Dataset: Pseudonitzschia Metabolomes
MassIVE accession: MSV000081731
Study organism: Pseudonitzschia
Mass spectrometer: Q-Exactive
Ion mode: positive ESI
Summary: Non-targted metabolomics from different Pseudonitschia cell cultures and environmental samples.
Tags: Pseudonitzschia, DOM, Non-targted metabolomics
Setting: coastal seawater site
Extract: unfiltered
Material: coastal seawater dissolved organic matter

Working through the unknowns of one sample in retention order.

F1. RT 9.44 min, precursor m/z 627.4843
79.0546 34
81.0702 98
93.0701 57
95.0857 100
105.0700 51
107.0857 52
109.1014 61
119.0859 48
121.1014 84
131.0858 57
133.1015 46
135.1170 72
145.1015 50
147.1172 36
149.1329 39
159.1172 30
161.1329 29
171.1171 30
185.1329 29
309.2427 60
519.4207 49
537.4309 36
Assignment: Low-mass fragments fit 171.1171 C13H15+, 161.1329 C12H17+, 159.1172 C12H15+, 149.1329 C11H17+, 147.1172 C11H15+, 145.1015 C11H13+, 135.1170 C10H15+, 133.1015 C10H13+, 131.0858 C10H11+, 121.1014 C9H13+, 119.0859 C9H11+, 109.1014 C8H13+, 107.0857 C8H11+, 105.0700 C8H9+, 95.0857 C7H11+, 93.0701 C7H9+, 81.0702 C6H9+, 79.0546 C6H7+.

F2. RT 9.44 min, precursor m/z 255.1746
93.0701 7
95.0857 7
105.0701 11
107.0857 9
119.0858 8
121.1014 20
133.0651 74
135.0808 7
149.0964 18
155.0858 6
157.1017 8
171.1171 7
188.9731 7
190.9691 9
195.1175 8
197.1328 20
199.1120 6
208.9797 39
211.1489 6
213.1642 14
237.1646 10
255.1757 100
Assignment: Low-mass fragments fit 171.1171 C13H15+, 157.1017 C12H13+, 155.0858 C12H11+, 149.0964 C10H13O+, 135.0808 C9H11O+, 121.1014 C9H13+, 119.0858 C9H11+, 107.0857 C8H11+, 105.0701 C8H9+, 95.0857 C7H11+, 93.0701 C7H9+.

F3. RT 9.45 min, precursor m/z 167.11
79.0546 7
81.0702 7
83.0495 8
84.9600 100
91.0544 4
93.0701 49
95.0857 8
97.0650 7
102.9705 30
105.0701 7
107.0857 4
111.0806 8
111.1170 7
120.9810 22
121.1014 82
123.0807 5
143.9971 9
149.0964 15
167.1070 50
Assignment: No annotation.

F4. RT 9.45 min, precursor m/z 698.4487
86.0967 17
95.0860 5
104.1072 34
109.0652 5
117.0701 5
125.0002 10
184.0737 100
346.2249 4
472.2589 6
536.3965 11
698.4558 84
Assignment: Low-mass fragments fit 109.0652 C7H9O+, 104.1072 C5H14NO+, 86.0967 C5H12N+. Often a marker: 104.1072 (choline); isomers are possible.

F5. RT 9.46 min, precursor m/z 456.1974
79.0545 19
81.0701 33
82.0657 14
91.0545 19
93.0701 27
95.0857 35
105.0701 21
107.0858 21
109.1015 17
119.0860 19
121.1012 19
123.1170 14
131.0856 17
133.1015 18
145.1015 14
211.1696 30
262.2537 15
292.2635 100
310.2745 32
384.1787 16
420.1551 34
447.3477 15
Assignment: Low-mass fragments fit 145.1015 C11H13+, 133.1015 C10H13+, 131.0856 C10H11+, 123.1170 C9H15+, 121.1012 C9H13+, 119.0860 C9H11+, 109.1015 C8H13+, 107.0858 C8H11+, 105.0701 C8H9+, 95.0857 C7H11+, 93.0701 C7H9+, 91.0545 C7H7+, 82.0657 C5H8N+, 81.0701 C6H9+, 79.0545 C6H7+. Often a marker: 91.0545 (benzyl or tropylium); isomers are possible.

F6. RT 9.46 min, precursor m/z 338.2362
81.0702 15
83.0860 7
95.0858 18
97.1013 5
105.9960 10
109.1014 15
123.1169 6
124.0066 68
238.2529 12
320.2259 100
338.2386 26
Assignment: Low-mass fragments fit 123.1169 C9H15+, 109.1014 C8H13+, 97.1013 C7H13+, 95.0858 C7H11+, 83.0860 C6H11+, 81.0702 C6H9+.

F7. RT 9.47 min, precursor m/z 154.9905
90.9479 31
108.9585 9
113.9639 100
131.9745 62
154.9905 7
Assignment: Likely iron adduct ion: FeC4H7N2O+.

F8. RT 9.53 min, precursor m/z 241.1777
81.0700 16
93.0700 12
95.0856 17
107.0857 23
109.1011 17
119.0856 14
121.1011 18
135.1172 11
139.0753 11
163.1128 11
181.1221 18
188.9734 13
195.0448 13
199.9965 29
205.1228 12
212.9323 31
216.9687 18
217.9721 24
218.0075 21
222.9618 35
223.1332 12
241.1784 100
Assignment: Low-mass fragments fit 121.1011 C9H13+.
